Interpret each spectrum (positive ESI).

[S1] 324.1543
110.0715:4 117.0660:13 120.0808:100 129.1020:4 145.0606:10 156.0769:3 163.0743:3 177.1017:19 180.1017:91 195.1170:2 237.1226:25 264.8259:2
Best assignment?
Low-mass fragments fit 145.0606 C5H9N2O3+, 120.0808 C8H10N+, 117.0660 C4H9N2O2+. Retention 1.2 min.

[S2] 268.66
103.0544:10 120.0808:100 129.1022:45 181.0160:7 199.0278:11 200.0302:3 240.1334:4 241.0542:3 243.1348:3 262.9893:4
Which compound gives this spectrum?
Unknown. Retention 1.3 min.

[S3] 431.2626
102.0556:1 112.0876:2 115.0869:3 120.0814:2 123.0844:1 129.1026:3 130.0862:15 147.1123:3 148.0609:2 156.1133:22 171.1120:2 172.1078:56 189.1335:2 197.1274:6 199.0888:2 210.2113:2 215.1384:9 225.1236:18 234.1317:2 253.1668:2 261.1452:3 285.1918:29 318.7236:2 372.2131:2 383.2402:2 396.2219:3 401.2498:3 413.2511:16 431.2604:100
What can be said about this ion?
Low-mass fragments fit 172.1078 C7H14N3O2+, 147.1123 C6H15N2O2+, 130.0862 C6H12NO2+, 129.1026 C6H13N2O+, 115.0869 C5H11N2O+. Retention 1.3 min.

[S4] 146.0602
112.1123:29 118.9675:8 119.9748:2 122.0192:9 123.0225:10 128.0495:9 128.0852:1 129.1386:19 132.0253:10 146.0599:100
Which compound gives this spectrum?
Low-mass fragments fit 128.0495 C9H6N+. Retention 1.4 min.

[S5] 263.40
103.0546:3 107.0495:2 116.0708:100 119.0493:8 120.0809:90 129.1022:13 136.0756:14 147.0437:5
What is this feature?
Not annotated. Retention 1.4 min.

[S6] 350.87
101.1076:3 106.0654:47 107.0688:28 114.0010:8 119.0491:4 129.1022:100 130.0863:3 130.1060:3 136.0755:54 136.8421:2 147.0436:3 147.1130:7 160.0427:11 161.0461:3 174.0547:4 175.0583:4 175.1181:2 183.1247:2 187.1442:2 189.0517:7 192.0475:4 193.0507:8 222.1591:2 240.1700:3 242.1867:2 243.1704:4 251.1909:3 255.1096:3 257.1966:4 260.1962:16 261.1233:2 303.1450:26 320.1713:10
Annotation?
Low-mass fragments fit 147.1130 C6H15N2O2+, 136.0755 C8H10NO+, 129.1022 C6H13N2O+, 106.0654 C7H8N+. Retention 1.5 min.

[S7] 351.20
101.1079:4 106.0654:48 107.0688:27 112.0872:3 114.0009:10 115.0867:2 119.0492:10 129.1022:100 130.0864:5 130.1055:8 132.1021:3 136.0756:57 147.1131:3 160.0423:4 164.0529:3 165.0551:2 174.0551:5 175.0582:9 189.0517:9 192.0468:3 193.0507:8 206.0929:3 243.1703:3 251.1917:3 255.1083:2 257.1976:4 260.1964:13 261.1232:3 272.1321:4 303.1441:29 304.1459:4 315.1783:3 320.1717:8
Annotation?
Low-mass fragments fit 136.0756 C8H10NO+, 129.1022 C6H13N2O+, 106.0654 C7H8N+. Retention 1.5 min.

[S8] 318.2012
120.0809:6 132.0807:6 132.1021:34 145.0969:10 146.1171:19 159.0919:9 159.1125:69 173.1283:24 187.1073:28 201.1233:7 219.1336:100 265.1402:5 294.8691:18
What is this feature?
Low-mass fragments fit 173.1283 C8H17N2O2+, 159.0919 C10H11N2+, 145.0969 C6H13N2O2+, 132.1021 C6H14NO2+, 132.0807 C9H10N+, 120.0809 C8H10N+. Retention 1.6 min.

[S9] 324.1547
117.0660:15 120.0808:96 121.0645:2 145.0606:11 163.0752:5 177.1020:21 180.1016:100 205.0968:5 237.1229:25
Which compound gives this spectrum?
Low-mass fragments fit 145.0606 C5H9N2O3+, 120.0808 C8H10N+, 117.0660 C4H9N2O2+. Retention 1.6 min.

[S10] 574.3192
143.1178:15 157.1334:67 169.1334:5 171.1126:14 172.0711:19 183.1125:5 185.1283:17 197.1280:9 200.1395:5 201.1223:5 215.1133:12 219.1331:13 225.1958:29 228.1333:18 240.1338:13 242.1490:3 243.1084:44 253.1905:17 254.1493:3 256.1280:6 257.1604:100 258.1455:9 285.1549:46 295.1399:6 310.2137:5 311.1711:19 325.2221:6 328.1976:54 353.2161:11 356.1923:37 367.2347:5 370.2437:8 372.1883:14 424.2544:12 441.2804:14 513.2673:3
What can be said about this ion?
Low-mass fragments fit 172.0711 C6H10N3O3+, 171.1126 C8H15N2O2+, 157.1334 C8H17N2O+, 143.1178 C7H15N2O+. Retention 1.6 min.

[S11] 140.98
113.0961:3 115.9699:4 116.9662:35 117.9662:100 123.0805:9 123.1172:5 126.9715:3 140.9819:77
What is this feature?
Likely inorganic or metal-containing ion. Retention 1.7 min.

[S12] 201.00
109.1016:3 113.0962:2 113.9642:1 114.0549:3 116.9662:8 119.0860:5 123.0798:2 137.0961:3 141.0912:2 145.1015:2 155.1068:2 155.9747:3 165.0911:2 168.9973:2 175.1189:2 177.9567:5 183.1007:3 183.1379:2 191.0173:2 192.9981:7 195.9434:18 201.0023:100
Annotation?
No annotation. Retention 1.7 min.

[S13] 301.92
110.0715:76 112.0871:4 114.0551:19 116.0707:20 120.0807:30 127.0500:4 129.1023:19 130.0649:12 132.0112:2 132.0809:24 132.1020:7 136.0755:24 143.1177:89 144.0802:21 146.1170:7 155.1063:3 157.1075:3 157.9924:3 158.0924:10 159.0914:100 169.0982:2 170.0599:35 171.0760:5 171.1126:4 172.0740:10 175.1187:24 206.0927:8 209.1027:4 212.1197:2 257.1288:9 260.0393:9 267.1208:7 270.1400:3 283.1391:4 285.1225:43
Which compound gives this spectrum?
Unknown. Retention 1.9 min.

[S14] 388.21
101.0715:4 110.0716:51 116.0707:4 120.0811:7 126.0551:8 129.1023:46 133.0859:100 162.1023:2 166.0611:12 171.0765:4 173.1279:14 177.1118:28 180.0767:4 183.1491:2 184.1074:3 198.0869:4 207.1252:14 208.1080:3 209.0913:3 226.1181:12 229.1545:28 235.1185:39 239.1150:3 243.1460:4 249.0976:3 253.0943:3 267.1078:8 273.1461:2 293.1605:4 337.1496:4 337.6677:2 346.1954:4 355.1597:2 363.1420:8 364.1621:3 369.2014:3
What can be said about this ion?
Low-mass fragments fit 133.0859 C6H13O3+, 129.1023 C6H13N2O+, 126.0551 C6H8NO2+, 120.0811 C8H10N+. Retention 1.9 min.

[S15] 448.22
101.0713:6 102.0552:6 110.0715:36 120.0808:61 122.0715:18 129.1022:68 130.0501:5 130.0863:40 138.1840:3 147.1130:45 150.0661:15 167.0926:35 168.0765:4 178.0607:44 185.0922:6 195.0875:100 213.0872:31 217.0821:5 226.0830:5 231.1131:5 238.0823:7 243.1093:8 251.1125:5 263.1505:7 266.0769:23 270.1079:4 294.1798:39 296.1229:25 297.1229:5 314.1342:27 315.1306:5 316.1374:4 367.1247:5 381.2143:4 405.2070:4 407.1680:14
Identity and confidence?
Low-mass fragments fit 167.0926 C7H11N4O+, 147.1130 C6H15N2O2+, 130.0863 C6H12NO2+, 129.1022 C6H13N2O+, 120.0808 C8H10N+, 102.0552 C4H8NO2+, 101.0713 C4H9N2O+. Retention 1.9 min.

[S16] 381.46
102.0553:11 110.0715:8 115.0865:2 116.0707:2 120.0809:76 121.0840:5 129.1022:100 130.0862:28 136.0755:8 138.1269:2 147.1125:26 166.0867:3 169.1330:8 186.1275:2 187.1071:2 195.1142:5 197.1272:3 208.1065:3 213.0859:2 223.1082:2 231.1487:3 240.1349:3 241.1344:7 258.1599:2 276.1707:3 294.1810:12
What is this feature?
Low-mass fragments fit 147.1125 C6H15N2O2+, 136.0755 C8H10NO+, 130.0862 C6H12NO2+, 129.1022 C6H13N2O+, 120.0809 C8H10N+, 102.0553 C4H8NO2+. Retention 2.0 min.

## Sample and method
The study covers: Homo sapiens, Felis catus
Instrument: qExactive
Sample: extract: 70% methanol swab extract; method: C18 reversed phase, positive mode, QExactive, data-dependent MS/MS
Project: Fermentation Festival Samples GNPS
